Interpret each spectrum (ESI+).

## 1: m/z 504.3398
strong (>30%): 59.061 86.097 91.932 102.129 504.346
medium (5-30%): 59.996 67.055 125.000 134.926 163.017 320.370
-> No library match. No formula scored well. Fragments with one fitting formula: 102.129 C6H16N+, 86.097 C5H12N+, 67.055 C5H7+, 59.061 C2H7N2+. Retention time: 4.0 min.

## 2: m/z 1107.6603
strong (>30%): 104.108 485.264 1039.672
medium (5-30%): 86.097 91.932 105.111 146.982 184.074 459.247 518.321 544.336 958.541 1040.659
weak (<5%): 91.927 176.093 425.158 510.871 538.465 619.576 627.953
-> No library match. No formula scored well. Fragments with one fitting formula: 104.108 C5H14NO+, 86.097 C5H12N+. Retention time: 4.0 min.

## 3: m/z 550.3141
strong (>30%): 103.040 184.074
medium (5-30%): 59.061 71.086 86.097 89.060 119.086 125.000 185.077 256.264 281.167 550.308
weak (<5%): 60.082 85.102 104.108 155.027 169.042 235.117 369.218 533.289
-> Ion formula probably C26H49NO9P+. Retention time: 4.0 min.
Annotated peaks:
  71.086 = C5H11+
  86.097 = C5H12N+
  89.060 = C4H9O2+
  103.040 = C4H7O3+
  119.086 = C9H11+
  125.000 = C2H6O4P+
  256.264 = C16H34NO+

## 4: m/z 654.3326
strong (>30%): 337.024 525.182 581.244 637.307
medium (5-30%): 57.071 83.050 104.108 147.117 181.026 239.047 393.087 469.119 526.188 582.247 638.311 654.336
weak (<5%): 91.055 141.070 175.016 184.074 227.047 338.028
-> Ion formula probably C33H54NO8P2+. Retention time: 4.0 min.
Structure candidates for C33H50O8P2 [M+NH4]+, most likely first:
  CC(C)(C)c1ccc(OP2(=O)OCC3(CO2)COP(=O)(Oc2ccc(C(C)(C)C)cc2C(C)(C)C)OC3)c(C(C)(C)C)c1, p=51%
  something else, p=49%
Annotated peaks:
  57.071 = C4H9+
  83.050 = C5H7O+
  91.055 = C7H7+
  141.070 = C11H9+
  147.117 = C11H15+
  181.026 = C5H10O5P+
  227.047 = C10H12O4P+
  393.087 = C15H23O8P2+
  469.119 = C21H27O8P2+
  525.182 = C25H35O8P2+
  581.244 = C29H43O8P2+
  637.307 = C33H51O8P2+
  654.336 = C33H54NO8P2+ precursor

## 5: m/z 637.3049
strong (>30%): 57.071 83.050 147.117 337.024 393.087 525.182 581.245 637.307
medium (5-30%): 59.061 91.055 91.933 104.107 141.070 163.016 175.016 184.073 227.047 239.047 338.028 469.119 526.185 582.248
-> Ion formula probably C33H51O8P2+. Retention time: 4.0 min.
Annotated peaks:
  57.071 = C4H9+
  83.050 = C5H7O+
  91.055 = C7H7+
  141.070 = C11H9+
  147.117 = C11H15+
  163.016 = C5H8O4P+
  175.016 = C6H8O4P+
  227.047 = C10H12O4P+
  393.087 = C15H23O8P2+
  469.119 = C21H27O8P2+
  525.182 = C25H35O8P2+
  581.245 = C29H43O8P2+
  637.307 = C33H51O8P2+ precursor

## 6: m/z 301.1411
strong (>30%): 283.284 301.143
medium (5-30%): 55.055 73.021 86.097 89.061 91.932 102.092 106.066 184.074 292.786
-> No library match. No formula scored well. Fragments with one fitting formula: 106.066 C7H8N+, 89.061 C4H9O2+, 86.097 C5H12N+, 55.055 C4H7+. Retention time: 4.1 min.

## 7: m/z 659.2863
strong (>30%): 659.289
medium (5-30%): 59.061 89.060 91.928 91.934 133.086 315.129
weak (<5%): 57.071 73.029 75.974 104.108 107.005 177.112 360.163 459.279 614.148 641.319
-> [M+Na]+ of C33H50O8P2; best candidate, uncertain: CC(C)(C)c1ccc(OP2(=O)OCC3(CO2)COP(=O)(Oc2ccc(C(C)(C)C)cc2C(C)(C)C)OC3)c(C(C)(C)C)c1. This ion alone may not settle the call. Retention time: 4.1 min.
Annotated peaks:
  57.071 = C4H9+
  73.029 = C3H5O2+
  659.289 = C33H50NaO8P2+ precursor

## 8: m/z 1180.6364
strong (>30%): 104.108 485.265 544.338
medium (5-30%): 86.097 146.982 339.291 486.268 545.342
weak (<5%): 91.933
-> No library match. No formula scored well. Fragments with one fitting formula: 104.108 C5H14NO+, 86.097 C5H12N+. Retention time: 4.1 min.

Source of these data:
Sample origin: Homo sapiens
MS platform: Q-Exactive
Preparation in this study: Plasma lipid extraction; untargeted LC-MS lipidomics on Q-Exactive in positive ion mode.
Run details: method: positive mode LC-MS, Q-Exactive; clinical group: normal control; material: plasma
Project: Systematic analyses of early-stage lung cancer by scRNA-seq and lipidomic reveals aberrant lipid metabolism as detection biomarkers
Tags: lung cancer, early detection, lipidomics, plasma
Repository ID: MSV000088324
